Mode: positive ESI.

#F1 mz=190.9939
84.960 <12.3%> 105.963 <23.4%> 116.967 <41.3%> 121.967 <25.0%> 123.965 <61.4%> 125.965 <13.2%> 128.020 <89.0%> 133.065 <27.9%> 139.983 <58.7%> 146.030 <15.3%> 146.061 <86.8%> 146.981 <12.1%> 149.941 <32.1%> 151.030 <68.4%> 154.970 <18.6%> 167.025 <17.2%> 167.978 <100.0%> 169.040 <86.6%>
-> Likely inorganic or metal-containing ion. Retention time: 8.9 min.

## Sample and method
Organism: Mus musculus
Instrument: Q-Exactive
Material: feces
Genotype: Apoe knockout
Title: ApoEKO IHC mousegut
Accession: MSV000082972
